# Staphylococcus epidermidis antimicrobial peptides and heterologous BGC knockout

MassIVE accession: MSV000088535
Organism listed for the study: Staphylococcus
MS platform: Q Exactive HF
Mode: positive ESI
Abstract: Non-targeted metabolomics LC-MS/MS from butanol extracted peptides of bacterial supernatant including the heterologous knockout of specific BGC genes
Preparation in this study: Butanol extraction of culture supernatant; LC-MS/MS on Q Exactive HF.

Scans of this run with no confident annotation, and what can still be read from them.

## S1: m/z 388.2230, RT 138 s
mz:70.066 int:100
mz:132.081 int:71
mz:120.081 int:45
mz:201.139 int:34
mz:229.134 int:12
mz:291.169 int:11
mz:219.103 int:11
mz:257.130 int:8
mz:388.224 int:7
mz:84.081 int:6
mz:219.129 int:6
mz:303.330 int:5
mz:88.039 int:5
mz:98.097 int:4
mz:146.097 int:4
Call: Best ion formula, uncertain: C21H30N3O4+. Class: Carboxylic acids and derivatives.
Annotated peaks: 70.066 C4H8N+; 84.081 C5H10N+; 88.039 C3H6NO2+; 98.097 C6H12N+; 120.081 C8H10N+; 132.081 C9H10N+; 201.139 C13H17N2+; 219.103 C13H15O3+; 229.134 C14H17N2O+; 257.130 C15H17N2O2+; 388.224 C21H30N3O4+ precursor

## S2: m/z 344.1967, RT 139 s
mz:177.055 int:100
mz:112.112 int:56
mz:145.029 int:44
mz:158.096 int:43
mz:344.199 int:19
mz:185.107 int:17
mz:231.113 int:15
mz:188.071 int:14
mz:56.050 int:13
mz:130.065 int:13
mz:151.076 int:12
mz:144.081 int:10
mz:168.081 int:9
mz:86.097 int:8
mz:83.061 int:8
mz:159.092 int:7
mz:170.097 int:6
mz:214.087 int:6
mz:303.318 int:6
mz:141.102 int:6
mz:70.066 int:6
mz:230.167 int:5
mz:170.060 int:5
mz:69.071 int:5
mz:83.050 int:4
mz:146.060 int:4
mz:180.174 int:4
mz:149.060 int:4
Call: C19H26N3O3+; most likely C19H25N3O3 as [M+H]+. No structure assigned.
Annotated peaks: 56.050 C3H6N+; 69.071 C5H9+; 70.066 C4H8N+; 83.061 C4H7N2+; 86.097 C5H12N+; 112.112 C7H14N+; 130.065 C9H8N+; 141.102 C7H13N2O+; 144.081 C10H10N+; 145.029 C9H5O2+; 151.076 C9H11O2+; 158.096 C11H12N+; 159.092 C10H11N2+; 168.081 C12H10N+; 170.060 C11H8NO+; 170.097 C12H12N+; 177.055 C10H9O3+; 185.107 C12H13N2+; 188.071 C11H10NO2+; 214.087 C13H12NO2+; 230.167 C14H20N3+; 231.113 C13H15N2O2+; 344.199 C19H26N3O3+ precursor

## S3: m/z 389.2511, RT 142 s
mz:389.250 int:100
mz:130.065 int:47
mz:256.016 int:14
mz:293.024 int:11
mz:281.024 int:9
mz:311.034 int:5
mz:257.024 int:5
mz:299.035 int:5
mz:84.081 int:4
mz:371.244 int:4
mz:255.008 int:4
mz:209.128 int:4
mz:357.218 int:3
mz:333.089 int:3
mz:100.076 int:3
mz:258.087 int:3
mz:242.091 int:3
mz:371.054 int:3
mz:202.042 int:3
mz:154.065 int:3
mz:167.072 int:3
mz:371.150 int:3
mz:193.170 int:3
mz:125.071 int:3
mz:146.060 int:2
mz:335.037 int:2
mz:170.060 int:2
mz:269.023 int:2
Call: Low-mass fragments fit 146.060 C9H8NO+, 130.065 C9H8N+, 100.076 C5H10NO+, 84.081 C5H10N+.

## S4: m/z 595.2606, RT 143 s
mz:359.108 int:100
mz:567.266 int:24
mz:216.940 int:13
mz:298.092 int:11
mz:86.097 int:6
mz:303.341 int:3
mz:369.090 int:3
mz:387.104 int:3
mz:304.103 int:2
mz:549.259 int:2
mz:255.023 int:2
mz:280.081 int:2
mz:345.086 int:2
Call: Mass differences fit CO to 567.266. Low-mass fragments fit 86.097 C5H12N+.

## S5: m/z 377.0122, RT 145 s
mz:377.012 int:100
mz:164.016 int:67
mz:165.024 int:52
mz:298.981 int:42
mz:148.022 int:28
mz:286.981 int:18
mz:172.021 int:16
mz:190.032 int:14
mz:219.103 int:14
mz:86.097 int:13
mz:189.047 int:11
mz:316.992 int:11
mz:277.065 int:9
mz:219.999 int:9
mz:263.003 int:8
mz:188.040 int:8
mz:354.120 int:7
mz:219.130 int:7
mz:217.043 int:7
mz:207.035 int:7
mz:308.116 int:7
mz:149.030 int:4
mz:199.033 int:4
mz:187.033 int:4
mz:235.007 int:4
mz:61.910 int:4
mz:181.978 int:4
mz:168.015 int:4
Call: Mass differences fit C2H4O2 to 316.992. Low-mass fragments fit 86.097 C5H12N+.

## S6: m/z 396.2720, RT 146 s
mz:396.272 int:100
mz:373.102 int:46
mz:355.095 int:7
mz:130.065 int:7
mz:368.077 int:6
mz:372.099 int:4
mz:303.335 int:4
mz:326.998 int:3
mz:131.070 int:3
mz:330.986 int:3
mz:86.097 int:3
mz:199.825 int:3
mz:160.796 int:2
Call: Low-mass fragments fit 130.065 C9H8N+, 86.097 C5H12N+.

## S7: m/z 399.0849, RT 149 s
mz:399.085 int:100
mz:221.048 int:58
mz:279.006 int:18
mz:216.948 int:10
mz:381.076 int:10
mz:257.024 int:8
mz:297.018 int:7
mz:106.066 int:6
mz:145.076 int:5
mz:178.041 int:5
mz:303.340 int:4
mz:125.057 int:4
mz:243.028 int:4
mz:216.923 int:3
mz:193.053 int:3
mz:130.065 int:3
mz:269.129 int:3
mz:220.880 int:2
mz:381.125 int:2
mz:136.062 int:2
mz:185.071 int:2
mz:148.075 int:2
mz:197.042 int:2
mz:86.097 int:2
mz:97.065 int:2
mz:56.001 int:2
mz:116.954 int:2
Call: Best ion formula, uncertain: C16H22Cl2N2NaO4+.
Annotated peaks: 106.066 C7H8N+; 125.057 C5H10NaO2+; 130.065 C9H8N+; 145.076 C9H9N2+; 193.053 C10H10ClN2+; 279.006 C11H10Cl2N2NaO+; 297.018 C11H12Cl2N2NaO2+; 381.076 C16H20Cl2N2NaO3+; 399.085 C16H22Cl2N2NaO4+ precursor

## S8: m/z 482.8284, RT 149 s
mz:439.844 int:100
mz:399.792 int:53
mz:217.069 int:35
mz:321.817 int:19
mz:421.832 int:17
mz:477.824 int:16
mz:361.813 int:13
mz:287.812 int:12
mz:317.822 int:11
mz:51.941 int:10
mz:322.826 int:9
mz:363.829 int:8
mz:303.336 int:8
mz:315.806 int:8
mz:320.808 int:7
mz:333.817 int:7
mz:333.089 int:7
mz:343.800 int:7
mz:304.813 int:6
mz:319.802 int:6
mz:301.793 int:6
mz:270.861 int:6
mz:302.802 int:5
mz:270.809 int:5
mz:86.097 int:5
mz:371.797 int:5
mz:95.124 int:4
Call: Reads as inorganic or metal-containing ion.

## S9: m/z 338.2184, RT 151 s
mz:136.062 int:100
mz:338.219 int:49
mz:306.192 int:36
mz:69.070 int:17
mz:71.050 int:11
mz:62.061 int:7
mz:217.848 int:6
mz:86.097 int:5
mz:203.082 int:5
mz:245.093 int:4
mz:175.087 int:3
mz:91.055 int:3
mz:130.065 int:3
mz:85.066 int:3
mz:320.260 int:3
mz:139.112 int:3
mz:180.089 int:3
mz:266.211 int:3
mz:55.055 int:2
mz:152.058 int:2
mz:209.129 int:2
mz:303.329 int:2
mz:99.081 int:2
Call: Mass differences fit CH4O to 306.192. Ranked ion formulas (unconfirmed): C16H28N5O3+ (72% of fragment height). Top candidate: [M+H]+ of C16H27N5O3. Assuming C16H28N5O3+: main product ions: 306.192 C15H24N5O2+, 136.062 C5H6N5+, 86.097 C5H12N+, 71.050 C4H7O+, 69.070 C5H9+, 62.061 C2H8NO+.

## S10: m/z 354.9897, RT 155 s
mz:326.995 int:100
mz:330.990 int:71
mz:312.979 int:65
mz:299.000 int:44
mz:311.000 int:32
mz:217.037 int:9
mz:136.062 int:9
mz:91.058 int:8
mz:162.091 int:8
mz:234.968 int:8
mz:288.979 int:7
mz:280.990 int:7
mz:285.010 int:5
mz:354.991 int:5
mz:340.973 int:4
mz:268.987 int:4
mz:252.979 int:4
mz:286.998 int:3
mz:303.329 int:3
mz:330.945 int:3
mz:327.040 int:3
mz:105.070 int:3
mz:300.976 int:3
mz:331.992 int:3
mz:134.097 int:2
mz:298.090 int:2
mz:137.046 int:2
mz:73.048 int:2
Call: Mass differences fit CO to 326.995, C2H2O to 312.979, CO2 to 311.000. Low-mass fragments fit 136.062 C5H6N5+.

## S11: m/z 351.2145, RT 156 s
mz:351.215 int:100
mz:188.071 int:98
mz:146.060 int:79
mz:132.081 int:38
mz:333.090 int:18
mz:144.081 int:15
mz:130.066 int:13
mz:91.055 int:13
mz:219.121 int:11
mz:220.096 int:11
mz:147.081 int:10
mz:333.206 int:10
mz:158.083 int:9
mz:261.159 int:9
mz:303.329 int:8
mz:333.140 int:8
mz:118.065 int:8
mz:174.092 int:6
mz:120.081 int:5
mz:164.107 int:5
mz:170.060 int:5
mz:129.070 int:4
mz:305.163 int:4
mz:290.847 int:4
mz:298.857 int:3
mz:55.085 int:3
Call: Mass differences fit H2O to 333.206. Low-mass fragments fit 144.081 C10H10N+, 132.081 C9H10N+, 130.066 C9H8N+, 120.081 C8H10N+, 118.065 C8H8N+, 91.055 C7H7+.

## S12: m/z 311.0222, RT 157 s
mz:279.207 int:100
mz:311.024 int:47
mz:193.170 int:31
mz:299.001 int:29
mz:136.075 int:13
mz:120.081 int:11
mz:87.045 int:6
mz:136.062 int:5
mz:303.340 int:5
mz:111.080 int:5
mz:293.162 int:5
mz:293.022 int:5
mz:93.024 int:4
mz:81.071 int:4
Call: Low-mass fragments fit 87.045 C4H7O2+.

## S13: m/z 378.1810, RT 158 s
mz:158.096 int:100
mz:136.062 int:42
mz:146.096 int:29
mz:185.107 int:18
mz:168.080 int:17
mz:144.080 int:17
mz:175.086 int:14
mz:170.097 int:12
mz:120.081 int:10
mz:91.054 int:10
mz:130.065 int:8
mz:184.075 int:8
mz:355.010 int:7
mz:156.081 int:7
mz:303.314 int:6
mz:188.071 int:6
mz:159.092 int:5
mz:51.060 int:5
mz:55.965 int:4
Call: C22H24N3O3+; most likely C22H23N3O3 as [M+H]+. No structure assigned.
Annotated peaks: 91.054 C7H7+; 120.081 C8H10N+; 130.065 C9H8N+; 144.080 C10H10N+; 146.096 C10H12N+; 156.081 C11H10N+; 158.096 C11H12N+; 159.092 C10H11N2+; 168.080 C12H10N+; 170.097 C12H12N+; 175.086 C10H11N2O+; 184.075 C12H10NO+; 188.071 C11H10NO2+
Chance of each structure for C22H23N3O3 [M+H]+: CC1NC(C(=O)NC(Cc2ccccc2)C(=O)O)Cc2c1[nH]c1ccccc21 (in silico), p=0.12; other, p=0.88

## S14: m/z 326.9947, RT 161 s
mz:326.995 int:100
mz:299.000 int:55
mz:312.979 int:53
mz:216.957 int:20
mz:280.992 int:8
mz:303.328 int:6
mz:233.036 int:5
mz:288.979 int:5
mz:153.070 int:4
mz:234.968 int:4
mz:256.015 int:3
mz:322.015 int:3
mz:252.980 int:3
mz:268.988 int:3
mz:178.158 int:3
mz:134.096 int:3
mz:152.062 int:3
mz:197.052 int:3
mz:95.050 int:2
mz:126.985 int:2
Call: Best ion formula, uncertain: C15H10ClNaO3P+. A better scan would help confirm this.
Annotated peaks: 153.070 C12H9+; 288.979 C12H8ClNaO3P+; 312.979 C14H8ClNaO3P+; 326.995 C15H10ClNaO3P+ precursor

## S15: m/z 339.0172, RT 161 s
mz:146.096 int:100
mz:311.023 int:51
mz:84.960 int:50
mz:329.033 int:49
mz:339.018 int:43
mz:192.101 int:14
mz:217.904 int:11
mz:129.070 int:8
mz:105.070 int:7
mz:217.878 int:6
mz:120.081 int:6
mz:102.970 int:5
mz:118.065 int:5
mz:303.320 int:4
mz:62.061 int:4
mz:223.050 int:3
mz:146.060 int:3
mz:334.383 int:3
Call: Mass differences fit CO to 311.023. Low-mass fragments fit 120.081 C8H10N+, 105.070 C8H9+.
